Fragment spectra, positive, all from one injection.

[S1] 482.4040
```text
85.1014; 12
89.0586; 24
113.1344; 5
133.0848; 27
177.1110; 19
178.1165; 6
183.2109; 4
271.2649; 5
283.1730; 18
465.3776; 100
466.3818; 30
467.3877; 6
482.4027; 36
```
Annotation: C25H56NO7+; most likely C25H52O7 as [M+NH4]+. No structure assigned. Class: Organooxygen compounds. RT = 401 s.
Peak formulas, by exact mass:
- 85.1014 C6H13+
- 183.2109 C13H27+
- 465.3776 C25H53O7+ loss of NH3
- 482.4027 C25H56NO7+ precursor
Ranked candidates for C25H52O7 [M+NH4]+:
- CCCCCCCCCCCCCOCCOCCOCCOCCOCCOCCO (33%)
- CC(C)CCCCCCCCCCOCCOCCOCCOCCOCCOCCO (15%)
- something else (52%)

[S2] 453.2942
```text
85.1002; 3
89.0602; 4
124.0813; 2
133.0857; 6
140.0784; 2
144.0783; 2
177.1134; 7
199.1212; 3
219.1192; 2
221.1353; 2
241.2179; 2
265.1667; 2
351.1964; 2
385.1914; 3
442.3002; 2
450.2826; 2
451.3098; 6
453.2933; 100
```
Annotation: Fragments with one fitting formula: 89.0602 C4H9O2+, 85.1002 C6H13+. Often a marker: 89.0602 (polyethylene glycol unit); isomers are possible. RT = 380 s

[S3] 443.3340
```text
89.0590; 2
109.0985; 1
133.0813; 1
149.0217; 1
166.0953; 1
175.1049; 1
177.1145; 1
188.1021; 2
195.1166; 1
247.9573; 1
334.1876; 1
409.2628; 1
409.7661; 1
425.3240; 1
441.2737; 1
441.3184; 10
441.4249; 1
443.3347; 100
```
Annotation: Ion formula probably C23H48NaO6+. RT = 384 s

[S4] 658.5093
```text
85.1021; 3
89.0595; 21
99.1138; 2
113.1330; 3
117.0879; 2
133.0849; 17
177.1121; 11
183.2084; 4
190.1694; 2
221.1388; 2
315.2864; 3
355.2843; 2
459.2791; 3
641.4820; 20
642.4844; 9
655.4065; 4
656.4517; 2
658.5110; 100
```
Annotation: [M+NH4]+ of C33H68O11; a weak lead is C13-Alcohol-10-ethoxylate, CCCCCCCCCCCCCOCCOCCOCCOCCOCCOCCOCCOCCOCCOCCO or something close to it. Class: Organooxygen compounds. RT = 402 s.
Peak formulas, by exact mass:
- 89.0595 C4H9O2+
- 113.1330 C8H17+
- 133.0849 C6H13O3+
- 177.1121 C8H17O4+
- 221.1388 C10H21O5+
- 355.2843 C21H39O4+
- 459.2791 C20H43O11+
- 641.4820 C33H69O11+ loss of NH3
- 658.5110 C33H72NO11+ precursor
Ranked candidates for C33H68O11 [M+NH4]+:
- C13-Alcohol-10-ethoxylate, CCCCCCCCCCCCCOCCOCCOCCOCCOCCOCCOCCOCCOCCOCCO (40%)
- CC(C)CCCCCCCCCCOCCOCCOCCOCCOCCOCCOCCOCCOCCOCCO (7%)
- something else (53%)

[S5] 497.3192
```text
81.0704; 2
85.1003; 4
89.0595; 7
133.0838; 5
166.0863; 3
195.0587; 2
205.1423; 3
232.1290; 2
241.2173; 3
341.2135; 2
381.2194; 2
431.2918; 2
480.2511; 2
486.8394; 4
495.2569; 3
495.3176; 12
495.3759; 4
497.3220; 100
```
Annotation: Fragments with one fitting formula: 89.0595 C4H9O2+, 85.1003 C6H13+, 81.0704 C6H9+. Often a marker: 89.0595 (polyethylene glycol unit); isomers are possible. RT = 378 s

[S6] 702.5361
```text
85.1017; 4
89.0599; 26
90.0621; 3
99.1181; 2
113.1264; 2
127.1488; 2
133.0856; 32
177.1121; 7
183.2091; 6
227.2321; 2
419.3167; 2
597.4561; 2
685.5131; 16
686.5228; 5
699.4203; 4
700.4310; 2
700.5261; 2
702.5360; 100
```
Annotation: Ion formula probably C35H76NO12+. A better scan would help confirm this. RT = 402 s.
Peak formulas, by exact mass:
- 85.1017 C6H13+
- 89.0599 C4H9O2+
- 127.1488 C9H19+
- 133.0856 C6H13O3+
- 177.1121 C8H17O4+
- 597.4561 C31H65O10+
- 702.5360 C35H76NO12+ precursor
Ranked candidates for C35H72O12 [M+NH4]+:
- CCCCCCCCCCCCCOCCOCCOCCOCCOCCOCCOCCOCCOCCOCCOCCO (12%)
- CC(C)CCCCCCCCCCOCCOCCOCCOCCOCCOCCOCCOCCOCCOCCOCCO (4%)
- something else (84%)

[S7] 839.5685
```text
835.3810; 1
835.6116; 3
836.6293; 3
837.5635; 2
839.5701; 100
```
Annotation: Ion formula probably C41H84NaO15+. Another ion of the same compound would help confirm this. RT = 383 s

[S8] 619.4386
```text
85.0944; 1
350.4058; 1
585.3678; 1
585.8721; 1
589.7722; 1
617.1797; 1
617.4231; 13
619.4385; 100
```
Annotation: Ion formula probably C31H64NaO10+. Another ion of the same compound would help confirm this. RT = 383 s

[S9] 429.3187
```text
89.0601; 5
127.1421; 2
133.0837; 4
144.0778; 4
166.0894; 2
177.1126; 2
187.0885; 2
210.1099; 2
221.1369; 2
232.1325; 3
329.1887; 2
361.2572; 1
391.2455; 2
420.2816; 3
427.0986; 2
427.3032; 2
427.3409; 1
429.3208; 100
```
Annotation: Ion formula probably C22H46NaO6+. A better scan would help confirm this. RT = 394 s

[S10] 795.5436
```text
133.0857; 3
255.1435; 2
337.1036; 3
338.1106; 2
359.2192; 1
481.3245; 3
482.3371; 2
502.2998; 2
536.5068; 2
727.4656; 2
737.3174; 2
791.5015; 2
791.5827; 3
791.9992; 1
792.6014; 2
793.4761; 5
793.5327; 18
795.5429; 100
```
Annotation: Ion formula probably C39H80NaO14+. Another ion of the same compound would help confirm this. RT = 379 s

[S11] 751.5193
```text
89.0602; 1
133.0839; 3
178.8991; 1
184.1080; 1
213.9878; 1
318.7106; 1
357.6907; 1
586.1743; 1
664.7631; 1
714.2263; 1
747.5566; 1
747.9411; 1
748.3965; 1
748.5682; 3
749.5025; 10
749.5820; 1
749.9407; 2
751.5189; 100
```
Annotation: Ion formula probably C37H76NaO13+. Another ion of the same compound would help confirm this. RT = 379 s

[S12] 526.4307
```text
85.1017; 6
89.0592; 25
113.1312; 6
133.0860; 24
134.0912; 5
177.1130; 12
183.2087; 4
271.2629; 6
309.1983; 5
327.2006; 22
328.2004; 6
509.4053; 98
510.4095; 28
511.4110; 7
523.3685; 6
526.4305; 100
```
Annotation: Ion formula probably C27H60NO8+. Another ion of the same compound would help confirm this. RT = 392 s.
Peak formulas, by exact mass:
- 85.1017 C6H13+
- 271.2629 C17H35O2+
- 327.2006 C14H31O8+
- 509.4053 C27H57O8+ loss of NH3
- 526.4305 C27H60NO8+ precursor

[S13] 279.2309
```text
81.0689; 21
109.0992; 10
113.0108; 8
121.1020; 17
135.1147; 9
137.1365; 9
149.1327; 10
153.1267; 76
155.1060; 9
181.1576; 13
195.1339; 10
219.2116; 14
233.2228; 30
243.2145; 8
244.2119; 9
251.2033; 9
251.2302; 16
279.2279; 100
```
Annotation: Fragments with one fitting formula: 149.1327 C11H17+, 121.1020 C9H13+, 81.0689 C6H9+. RT = 378 s

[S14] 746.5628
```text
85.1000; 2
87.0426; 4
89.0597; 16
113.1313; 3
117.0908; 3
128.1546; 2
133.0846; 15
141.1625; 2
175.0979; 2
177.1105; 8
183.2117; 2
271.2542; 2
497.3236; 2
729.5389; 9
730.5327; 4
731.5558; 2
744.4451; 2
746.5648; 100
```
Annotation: Ion formula C37H80NO13+; adduct and structure open. A better scan would help confirm this. RT = 394 s

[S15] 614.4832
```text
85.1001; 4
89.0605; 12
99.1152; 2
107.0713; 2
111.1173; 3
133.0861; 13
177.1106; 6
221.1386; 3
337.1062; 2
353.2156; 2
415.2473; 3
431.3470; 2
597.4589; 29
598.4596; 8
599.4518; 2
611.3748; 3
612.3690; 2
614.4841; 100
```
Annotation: Ion formula probably C31H68NO10+. A better scan would help confirm this. RT = 387 s.
Peak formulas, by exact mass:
- 85.1001 C6H13+
- 89.0605 C4H9O2+
- 111.1173 C8H15+
- 133.0861 C6H13O3+
- 221.1386 C10H21O5+
- 597.4589 C31H65O10+ loss of NH3
- 614.4841 C31H68NO10+ precursor

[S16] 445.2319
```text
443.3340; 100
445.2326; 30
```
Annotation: Ion formula C20H39NaO7P+; adduct and structure open. Another ion of the same compound would help confirm this. Some main peaks are unassigned, so the spectrum may be mixed. RT = 399 s

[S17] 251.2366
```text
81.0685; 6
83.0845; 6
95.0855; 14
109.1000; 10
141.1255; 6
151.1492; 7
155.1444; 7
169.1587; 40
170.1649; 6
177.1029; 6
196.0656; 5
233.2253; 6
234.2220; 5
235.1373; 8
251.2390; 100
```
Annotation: Precursor loses H2O to 233.2253. Tentative formulas, best first: C17H31O+, score 0.88. Under C17H31O+: fragment formulas: 233.2253 C17H29+, 169.1587 C11H21O+, 109.1000 C8H13+, 95.0855 C7H11+, 83.0845 C6H11+. RT = 376 s

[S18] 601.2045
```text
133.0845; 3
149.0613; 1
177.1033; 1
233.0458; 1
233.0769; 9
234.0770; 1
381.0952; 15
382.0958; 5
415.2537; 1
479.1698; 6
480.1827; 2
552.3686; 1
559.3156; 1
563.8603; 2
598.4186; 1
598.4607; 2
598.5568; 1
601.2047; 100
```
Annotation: Ion formula probably C32H34NaO10+. A better scan would help confirm this. RT = 383 s.
Peak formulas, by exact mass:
- 233.0769 C11H14NaO4+
- 601.2047 C32H34NaO10+ precursor

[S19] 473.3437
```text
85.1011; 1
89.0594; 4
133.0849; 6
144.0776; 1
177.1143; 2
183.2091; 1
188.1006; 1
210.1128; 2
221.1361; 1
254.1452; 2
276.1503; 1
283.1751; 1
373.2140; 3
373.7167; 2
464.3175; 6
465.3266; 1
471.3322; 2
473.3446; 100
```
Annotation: Ion formula probably C24H50NaO7+. A better scan would help confirm this. RT = 392 s

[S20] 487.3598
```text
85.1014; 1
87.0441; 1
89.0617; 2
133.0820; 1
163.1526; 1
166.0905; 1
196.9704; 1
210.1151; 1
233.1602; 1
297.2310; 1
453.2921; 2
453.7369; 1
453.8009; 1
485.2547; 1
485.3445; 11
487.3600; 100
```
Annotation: Ion formula probably C25H52NaO7+. Another ion of the same compound would help confirm this. RT = 384 s

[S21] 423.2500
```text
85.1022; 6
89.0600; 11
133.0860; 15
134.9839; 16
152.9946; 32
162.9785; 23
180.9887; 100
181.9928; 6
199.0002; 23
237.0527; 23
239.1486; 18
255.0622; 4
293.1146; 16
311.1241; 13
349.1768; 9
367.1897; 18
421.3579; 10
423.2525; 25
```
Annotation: Likely dibutyl 2-dibutoxyphosphorylbutanedioate, CCCCOC(=O)CC(C(=O)OCCCC)P(=O)(OCCCC)OCCCC (C20H39O7P, [M+H]+). RT = 399 s.
Peak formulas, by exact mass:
- 89.0600 C4H9O2+
- 133.0860 C6H13O3+
- 134.9839 C3H4O4P+
- 152.9946 C3H6O5P+
- 162.9785 C4H4O5P+
- 180.9887 C4H6O6P+
- 199.0002 C4H8O7P+
- 237.0527 C8H14O6P+
- 255.0622 C8H16O7P+
- 293.1146 C12H22O6P+
- 311.1241 C12H24O7P+
- 349.1768 C16H30O6P+ loss of C4H10O
- 423.2525 C20H40O7P+ precursor
Ranked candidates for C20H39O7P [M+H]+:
- dibutyl 2-dibutoxyphosphorylbutanedioate, CCCCOC(=O)CC(C(=O)OCCCC)P(=O)(OCCCC)OCCCC (76%)
- something else (24%)

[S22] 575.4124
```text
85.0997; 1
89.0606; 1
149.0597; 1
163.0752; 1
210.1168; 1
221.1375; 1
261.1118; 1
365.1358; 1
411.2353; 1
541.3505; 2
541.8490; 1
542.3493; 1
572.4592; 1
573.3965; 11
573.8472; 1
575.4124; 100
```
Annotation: Ion formula probably C29H60NaO9+. Another ion of the same compound would help confirm this. RT = 383 s

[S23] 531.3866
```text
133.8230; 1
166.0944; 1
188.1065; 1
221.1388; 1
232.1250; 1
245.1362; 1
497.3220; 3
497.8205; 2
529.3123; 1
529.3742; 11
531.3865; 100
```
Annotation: Ion formula probably C27H56NaO8+. Another ion of the same compound would help confirm this. RT = 384 s

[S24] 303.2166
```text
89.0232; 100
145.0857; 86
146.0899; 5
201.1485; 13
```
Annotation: Likely dibutyl 2-butoxybutanedioate, CCCCOC(=O)CC(OCCCC)C(=O)OCCCC (C16H30O5, [M+H]+). RT = 395 s.
Peak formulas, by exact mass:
- 89.0232 C3H5O3+
- 145.0857 C7H13O3+
- 201.1485 C11H21O3+
Ranked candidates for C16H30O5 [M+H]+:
- dibutyl 2-butoxybutanedioate, CCCCOC(=O)CC(OCCCC)C(=O)OCCCC (72%)
- bis(2-methylpropyl) 2-(2-methylpropoxy)butanedioate, CC(C)COC(=O)CC(OCC(C)C)C(=O)OCC(C)C (3%)
- something else (25%)

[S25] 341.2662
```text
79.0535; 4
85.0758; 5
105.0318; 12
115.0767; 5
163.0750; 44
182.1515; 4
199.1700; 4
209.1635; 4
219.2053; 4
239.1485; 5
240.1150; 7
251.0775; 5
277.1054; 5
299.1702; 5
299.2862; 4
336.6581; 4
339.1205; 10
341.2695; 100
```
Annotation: Fragments with one fitting formula: 85.0758 C4H9N2+, 79.0535 C6H7+. RT = 395 s

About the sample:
Organism or sample type: Homo sapiens
Acquired on: maXis
Material: feces
Title: Danone fermentation study
Keywords: fecal, fermentation, fermented foods
